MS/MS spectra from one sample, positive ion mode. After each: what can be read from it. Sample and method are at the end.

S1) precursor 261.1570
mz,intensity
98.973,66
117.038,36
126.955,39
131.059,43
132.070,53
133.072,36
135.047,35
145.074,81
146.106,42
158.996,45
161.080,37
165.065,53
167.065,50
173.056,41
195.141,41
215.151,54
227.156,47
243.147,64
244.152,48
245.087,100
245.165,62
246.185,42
Ion formula probably C15H21N2O2+. A better scan would help confirm this. Some main peaks are unassigned, so the spectrum may be mixed. It comes off at 3.5 min.

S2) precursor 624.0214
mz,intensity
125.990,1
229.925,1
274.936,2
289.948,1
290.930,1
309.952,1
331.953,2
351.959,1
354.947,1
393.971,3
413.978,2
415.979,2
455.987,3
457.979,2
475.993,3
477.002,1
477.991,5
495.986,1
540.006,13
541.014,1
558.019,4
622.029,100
Reads as inorganic or metal-containing ion. A better scan would help confirm this. It comes off at 3.6 min.

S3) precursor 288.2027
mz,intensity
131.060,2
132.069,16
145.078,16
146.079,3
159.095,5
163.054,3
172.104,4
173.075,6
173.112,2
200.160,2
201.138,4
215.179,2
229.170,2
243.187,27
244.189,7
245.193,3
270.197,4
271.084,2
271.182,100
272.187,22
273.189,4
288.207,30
Ion C17H26N3O+, likely [M+H]+ of C17H25N3O; structure open. It comes off at 3.6 min.
Assigned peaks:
  145.078: C9H9N2+ (C8H17NO lost)
  243.187: C16H23N2+ (CH3NO lost)
  270.197: C17H24N3+ (H2O lost)
  271.182: C17H23N2O+ (NH3 lost)
  288.207: C17H26N3O+ precursor

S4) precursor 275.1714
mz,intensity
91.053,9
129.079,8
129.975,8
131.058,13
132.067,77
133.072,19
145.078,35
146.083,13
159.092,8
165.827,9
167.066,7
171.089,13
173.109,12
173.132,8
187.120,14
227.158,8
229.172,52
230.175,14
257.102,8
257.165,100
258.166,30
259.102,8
Ion formula probably C16H23N2O2+. It comes off at 3.7 min.
Assigned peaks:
  91.053: C7H7+ (C9H16N2O2 lost)
  145.078: C9H9N2+ (C7H14O2 lost)
  159.092: C10H11N2+ (C6H12O2 lost)
  173.132: C13H17+ (C3H6N2O2 lost)
  229.172: C15H21N2+ (CH2O2 lost)
  257.165: C16H21N2O+ (H2O lost)

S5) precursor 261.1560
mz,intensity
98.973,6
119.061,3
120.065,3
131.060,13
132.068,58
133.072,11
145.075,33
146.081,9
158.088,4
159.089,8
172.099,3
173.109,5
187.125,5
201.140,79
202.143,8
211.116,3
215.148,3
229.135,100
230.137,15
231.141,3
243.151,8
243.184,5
Ion C15H21N2O2+, likely [M+H]+ of C15H20N2O2; structure open. It comes off at 3.6 min.
Assigned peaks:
  131.060: C8H7N2+ (C7H14O2 lost)
  145.075: C9H9N2+ (C6H12O2 lost)
  173.109: C11H13N2+ (C4H8O2 lost)
  187.125: C12H15N2+ (C3H6O2 lost)
  201.140: C13H17N2+ (C2H4O2 lost)
  229.135: C14H17N2O+ (CH4O lost)
  243.151: C15H19N2O+ (H2O lost)

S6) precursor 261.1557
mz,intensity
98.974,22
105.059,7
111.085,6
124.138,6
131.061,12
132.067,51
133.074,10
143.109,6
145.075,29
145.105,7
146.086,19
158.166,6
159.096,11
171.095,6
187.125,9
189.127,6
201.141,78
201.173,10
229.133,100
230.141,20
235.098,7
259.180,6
Ion formula probably C15H21N2O2+. A better scan would help confirm this. It comes off at 3.6 min.
Assigned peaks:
  131.061: C8H7N2+ (C7H14O2 lost)
  145.075: C9H9N2+ (C6H12O2 lost)
  189.127: C13H17O+ (C2H4N2O lost)
  201.141: C13H17N2+ (C2H4O2 lost)
  229.133: C14H17N2O+ (CH4O lost)

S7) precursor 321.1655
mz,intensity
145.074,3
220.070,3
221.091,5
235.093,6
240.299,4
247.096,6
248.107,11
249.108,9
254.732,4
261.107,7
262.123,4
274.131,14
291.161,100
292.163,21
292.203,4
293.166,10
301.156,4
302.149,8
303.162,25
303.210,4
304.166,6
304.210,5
Ion formula probably C18H25O5+. The call may need more than this one scan. It comes off at 3.5 min.
Assigned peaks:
  247.096: C14H15O4+ (C4H10O lost)
  291.161: C17H23O4+ (CH2O lost)
  303.162: C18H23O4+ (H2O lost)

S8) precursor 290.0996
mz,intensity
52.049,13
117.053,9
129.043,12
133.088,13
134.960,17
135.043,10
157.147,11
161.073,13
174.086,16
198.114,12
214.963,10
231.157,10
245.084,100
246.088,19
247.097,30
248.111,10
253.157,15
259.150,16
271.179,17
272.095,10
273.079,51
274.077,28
Candidate ion formulas, none certain: C15H16NO5+ (51% of fragment height). The first would be C15H15NO5 as [M+H]+. Assuming C15H16NO5+: main product ions: 273.079 C15H13O5+, 272.095 C15H14NO4+, 247.097 C14H15O4+, 245.084 C14H13O4+, 135.043 C8H7O2+. Neutral losses: HNCO to 247.097. It comes off at 3.7 min.

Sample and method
Instrument: impact
Sample: material: sea surface water; extract: C18 solid-phase filter; method: injection 20 uL
Dataset: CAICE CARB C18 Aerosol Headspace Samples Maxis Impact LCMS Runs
